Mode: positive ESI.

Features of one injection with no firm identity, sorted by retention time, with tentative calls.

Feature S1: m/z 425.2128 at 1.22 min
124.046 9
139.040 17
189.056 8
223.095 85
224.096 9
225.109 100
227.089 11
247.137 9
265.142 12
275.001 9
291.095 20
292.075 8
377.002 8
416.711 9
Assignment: Ion formula probably C20H34NaO8+. A better scan would help confirm this.
Assigned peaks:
  m/z 223.095 C12H15O4+
  m/z 225.109 C10H18NaO4+
  m/z 227.089 C9H16NaO5+
  m/z 265.142 C15H21O4+

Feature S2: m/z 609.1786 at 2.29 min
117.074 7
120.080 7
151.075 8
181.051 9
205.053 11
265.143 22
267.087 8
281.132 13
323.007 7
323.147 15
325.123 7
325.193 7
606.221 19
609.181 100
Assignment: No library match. No formula scored well. Small ions: 151.075 C9H11O2+, 120.080 C8H10N+. Often a marker: 120.080 (phenylalanine immonium); isomers are possible.

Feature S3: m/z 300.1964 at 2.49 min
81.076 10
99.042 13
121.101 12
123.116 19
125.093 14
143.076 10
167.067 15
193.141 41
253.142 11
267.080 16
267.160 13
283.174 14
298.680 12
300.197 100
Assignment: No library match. No formula scored well. Small ions: 123.116 C9H15+, 121.101 C9H13+.

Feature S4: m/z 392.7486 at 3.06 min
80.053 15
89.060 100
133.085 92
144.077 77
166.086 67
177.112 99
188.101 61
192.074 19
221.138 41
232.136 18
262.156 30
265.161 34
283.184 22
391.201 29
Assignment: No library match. No formula scored well. Small ions: 144.077 C5H10N3O2+, 89.060 C4H9O2+. Often a marker: 89.060 (polyethylene glycol unit); isomers are possible.

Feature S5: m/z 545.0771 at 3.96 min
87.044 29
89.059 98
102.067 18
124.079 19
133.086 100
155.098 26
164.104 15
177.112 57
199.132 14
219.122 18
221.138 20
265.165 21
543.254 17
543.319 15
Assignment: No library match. No formula scored well. Small ions: 133.086 C6H13O3+, 89.059 C4H9O2+, 87.044 C4H7O2+. Often a marker: 133.086 (polyethylene glycol unit), 89.059 (polyethylene glycol unit); isomers are possible.

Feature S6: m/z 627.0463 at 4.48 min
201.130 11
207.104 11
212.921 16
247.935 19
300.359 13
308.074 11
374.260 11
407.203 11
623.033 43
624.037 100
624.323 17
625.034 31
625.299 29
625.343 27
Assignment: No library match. No formula scored well.

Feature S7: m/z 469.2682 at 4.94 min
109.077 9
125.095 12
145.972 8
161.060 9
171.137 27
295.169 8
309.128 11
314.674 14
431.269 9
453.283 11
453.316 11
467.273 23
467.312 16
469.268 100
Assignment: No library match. No formula scored well.

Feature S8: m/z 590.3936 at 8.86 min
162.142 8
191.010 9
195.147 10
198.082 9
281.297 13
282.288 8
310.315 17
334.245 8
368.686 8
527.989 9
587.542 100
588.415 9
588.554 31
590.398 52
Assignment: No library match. No formula scored well.
